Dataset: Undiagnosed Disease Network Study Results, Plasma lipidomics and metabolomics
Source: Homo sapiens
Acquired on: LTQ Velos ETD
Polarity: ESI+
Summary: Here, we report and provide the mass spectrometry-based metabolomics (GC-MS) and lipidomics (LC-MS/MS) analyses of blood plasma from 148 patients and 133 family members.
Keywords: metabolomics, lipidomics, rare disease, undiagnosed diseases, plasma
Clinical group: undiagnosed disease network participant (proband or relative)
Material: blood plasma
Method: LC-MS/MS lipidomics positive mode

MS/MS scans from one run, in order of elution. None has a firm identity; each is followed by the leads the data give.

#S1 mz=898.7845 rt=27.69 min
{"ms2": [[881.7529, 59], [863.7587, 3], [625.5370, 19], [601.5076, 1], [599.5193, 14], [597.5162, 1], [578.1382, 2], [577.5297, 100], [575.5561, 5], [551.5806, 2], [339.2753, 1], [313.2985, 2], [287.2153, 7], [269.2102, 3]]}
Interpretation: The ion is C57H104NO6+. This scan alone may not settle the call.

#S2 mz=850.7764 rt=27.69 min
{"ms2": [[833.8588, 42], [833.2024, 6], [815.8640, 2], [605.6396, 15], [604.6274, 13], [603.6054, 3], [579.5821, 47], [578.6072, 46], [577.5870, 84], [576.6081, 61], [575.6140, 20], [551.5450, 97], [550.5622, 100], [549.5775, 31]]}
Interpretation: Tentative composition C53H102NO6+. The selected precursor is its M+2 isotope peak.

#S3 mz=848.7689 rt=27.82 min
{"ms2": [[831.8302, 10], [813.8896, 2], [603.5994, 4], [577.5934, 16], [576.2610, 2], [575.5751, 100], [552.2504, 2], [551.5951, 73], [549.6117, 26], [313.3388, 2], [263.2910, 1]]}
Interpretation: Tentative composition C53H102NO6+.
Peak formulas, by exact mass: 577.5934: C39H77O2+ | 575.5751: C39H75O2+

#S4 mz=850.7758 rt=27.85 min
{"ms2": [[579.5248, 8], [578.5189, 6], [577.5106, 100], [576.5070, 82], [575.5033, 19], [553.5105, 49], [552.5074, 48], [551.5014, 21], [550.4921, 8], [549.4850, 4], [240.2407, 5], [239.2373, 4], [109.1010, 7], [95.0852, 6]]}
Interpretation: The ion is C53H102NO6+. The selected precursor is its M+2 isotope peak.

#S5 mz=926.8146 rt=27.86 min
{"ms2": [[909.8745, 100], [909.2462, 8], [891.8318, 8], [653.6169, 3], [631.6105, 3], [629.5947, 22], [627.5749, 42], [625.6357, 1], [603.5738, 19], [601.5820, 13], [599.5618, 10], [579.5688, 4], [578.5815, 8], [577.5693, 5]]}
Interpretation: The ion is C59H108NO6+. This scan alone may not settle the call.

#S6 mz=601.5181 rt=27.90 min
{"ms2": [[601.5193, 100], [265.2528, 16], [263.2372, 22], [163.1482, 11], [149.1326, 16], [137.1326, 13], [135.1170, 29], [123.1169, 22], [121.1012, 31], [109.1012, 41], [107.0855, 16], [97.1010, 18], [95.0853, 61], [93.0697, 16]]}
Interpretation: C39H69O4+; most likely C39H70O5 as [M+H-H2O]+. No structure assigned.
Peak formulas, by exact mass: 601.5193: C39H69O4+ precursor | 265.2528: C18H33O+ | 263.2372: C18H31O+ | 163.1482: C12H19+ | 149.1326: C11H17+ | 137.1326: C10H17+ | 135.1170: C10H15+ | 123.1169: C9H15+ | 121.1012: C9H13+ | 109.1012: C8H13+ | 107.0855: C8H11+ | 97.1010: C7H13+ | 95.0853: C7H11+ | 93.0697: C7H9+

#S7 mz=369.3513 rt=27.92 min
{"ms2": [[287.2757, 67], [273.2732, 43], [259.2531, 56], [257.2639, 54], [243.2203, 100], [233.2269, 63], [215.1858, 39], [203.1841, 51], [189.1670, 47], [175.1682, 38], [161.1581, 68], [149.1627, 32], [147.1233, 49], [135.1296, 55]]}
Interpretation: Tentative composition C27H45+. This scan alone may not settle the call. Much of the strong signal is not assigned to this ion.

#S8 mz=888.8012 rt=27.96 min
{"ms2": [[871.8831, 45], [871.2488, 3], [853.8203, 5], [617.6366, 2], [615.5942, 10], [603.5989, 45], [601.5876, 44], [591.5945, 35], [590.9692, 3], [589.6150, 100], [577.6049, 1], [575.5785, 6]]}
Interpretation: Tentative composition C56H106NO6+. This scan alone may not settle the call.
Peak formulas, by exact mass: 615.5942: C38H79O5+ | 575.5785: C39H75O2+

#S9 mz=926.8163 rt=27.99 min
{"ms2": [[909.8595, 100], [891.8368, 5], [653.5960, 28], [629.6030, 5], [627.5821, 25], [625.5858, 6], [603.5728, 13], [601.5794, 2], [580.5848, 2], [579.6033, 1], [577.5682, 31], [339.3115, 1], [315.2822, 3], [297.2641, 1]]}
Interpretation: Tentative composition C59H108NO6+. Much of the strong signal is not assigned to this ion.

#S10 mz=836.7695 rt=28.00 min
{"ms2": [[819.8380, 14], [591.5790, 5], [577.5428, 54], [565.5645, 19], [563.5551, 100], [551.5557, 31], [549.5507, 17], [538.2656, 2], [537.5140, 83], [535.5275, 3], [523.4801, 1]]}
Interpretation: The ion is C52H102NO6+. This scan alone may not settle the call.

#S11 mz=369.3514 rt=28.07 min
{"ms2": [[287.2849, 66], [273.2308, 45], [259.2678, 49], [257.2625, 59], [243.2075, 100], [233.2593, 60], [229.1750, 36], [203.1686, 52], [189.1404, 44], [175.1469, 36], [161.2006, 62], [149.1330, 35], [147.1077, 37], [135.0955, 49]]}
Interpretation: Tentative composition C27H45+. This scan alone may not settle the call. Much of the strong signal is not assigned to this ion.

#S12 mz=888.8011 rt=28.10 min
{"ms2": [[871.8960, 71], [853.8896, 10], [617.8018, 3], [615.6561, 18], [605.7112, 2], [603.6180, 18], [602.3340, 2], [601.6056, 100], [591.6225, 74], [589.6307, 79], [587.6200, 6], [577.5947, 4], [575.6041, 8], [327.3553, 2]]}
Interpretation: Tentative composition C56H106NO6+.

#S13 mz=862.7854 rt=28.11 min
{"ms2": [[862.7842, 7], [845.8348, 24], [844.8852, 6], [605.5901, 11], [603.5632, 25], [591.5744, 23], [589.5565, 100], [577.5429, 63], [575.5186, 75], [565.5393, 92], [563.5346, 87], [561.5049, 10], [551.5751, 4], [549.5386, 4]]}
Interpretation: Tentative composition C54H104NO6+.

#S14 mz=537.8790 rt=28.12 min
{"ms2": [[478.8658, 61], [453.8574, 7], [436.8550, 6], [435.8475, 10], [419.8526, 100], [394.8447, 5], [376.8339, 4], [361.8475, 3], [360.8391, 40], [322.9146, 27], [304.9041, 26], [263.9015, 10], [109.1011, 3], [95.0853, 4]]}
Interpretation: Reads as inorganic or metal-containing ion.

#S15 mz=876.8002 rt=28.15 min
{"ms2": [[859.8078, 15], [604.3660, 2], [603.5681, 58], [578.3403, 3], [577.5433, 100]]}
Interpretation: The ion is C55H106NO6+. Likely class: Glycerolipids. This scan alone may not settle the call.

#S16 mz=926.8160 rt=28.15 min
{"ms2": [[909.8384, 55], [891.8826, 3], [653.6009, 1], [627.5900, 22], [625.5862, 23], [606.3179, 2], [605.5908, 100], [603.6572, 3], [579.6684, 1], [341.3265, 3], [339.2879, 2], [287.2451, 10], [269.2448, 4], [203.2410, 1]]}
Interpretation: Tentative composition C59H108NO6+.
Peak formulas, by exact mass: 627.5900: C39H79O5+ | 605.5908: C43H75N+•

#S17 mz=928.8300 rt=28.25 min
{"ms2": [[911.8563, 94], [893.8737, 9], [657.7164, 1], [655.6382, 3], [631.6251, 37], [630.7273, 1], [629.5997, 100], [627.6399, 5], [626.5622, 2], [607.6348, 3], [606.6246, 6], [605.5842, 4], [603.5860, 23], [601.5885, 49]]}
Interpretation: The ion is C59H110NO6+. This scan alone may not settle the call.

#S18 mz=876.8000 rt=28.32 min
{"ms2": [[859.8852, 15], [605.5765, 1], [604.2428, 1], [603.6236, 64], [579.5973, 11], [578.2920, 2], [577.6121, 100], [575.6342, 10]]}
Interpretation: The ion is C55H106NO6+. This scan alone may not settle the call.

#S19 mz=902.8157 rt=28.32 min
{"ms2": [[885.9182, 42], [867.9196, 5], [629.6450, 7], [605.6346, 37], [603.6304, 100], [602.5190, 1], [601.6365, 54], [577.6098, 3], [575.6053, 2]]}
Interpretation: The ion is C57H108NO6+.

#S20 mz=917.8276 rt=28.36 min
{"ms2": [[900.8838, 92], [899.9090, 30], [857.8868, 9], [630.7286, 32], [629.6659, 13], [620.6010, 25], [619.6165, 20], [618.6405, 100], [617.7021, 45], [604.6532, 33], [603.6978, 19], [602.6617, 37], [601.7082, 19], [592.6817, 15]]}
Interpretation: Tentative composition C57H109N2O6+. Another ion of the same compound would help confirm this.

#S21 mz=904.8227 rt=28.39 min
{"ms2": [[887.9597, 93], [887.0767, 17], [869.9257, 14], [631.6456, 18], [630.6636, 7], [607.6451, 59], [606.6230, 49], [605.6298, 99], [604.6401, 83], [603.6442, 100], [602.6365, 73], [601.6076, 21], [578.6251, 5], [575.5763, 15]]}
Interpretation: The ion is C57H108NO6+. The selected precursor is its M+2 isotope peak.

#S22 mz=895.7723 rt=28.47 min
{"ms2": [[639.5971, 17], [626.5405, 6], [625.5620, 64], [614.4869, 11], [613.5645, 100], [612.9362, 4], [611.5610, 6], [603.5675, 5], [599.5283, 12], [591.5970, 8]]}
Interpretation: The ion is C56H104NaO6+. This scan alone may not settle the call.

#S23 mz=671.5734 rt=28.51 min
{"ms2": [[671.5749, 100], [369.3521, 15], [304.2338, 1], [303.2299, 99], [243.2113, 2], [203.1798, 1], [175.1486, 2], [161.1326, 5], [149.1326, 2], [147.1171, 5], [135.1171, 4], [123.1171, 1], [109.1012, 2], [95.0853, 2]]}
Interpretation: Tentatively the lipid CE 18:2 (C45H76O2, [M+Na]+).
Peak formulas, by exact mass: 671.5749: C45H76NaO2+ precursor | 369.3521: C27H45+ | 303.2299: C18H32NaO2+ | 161.1326: C12H17+ | 147.1171: C11H15+

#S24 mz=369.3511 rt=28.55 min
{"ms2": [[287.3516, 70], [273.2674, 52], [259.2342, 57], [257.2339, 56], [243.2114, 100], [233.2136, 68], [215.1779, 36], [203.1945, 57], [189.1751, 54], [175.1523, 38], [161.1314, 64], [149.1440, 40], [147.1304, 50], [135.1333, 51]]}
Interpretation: Tentative composition C27H45+. Much of the strong signal is not assigned to this ion.

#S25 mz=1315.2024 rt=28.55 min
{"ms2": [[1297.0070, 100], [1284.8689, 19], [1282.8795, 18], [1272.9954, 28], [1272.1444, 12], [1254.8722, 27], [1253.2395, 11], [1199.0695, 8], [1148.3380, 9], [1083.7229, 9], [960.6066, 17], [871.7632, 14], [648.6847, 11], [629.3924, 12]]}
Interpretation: Tentative composition C90H156NO4+. Another ion of the same compound would help confirm this. Much of the strong signal is not assigned to this ion.

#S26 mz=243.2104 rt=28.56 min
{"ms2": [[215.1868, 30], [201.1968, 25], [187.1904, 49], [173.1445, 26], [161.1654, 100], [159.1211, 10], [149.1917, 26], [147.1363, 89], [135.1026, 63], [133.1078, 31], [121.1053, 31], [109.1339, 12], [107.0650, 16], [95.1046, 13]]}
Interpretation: The ion is C18H27+. This scan alone may not settle the call. Much of the strong signal is not assigned to this ion.

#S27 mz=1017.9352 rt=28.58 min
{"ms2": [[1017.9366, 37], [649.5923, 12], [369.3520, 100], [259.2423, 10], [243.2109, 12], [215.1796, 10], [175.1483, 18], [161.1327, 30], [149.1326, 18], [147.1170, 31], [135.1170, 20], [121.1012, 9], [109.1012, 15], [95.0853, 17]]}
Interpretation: By mass alone: 161.1327 C12H17+, 149.1326 C11H17+, 147.1170 C11H15+, 135.1170 C10H15+, 121.1012 C9H13+, 109.1012 C8H13+, 95.0853 C7H11+.

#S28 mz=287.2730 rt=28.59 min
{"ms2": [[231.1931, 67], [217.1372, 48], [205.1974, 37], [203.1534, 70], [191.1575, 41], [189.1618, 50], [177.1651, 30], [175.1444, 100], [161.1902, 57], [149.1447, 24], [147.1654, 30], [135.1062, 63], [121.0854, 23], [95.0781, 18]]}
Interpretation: The ion is C21H35+. This scan alone may not settle the call. Much of the strong signal is not assigned to this ion.

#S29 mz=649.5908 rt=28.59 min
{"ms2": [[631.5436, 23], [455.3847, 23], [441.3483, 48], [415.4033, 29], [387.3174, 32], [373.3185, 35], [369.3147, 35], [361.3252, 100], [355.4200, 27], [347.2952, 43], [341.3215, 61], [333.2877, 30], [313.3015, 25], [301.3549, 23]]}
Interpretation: Tentative composition C45H77O2+. This scan alone may not settle the call.
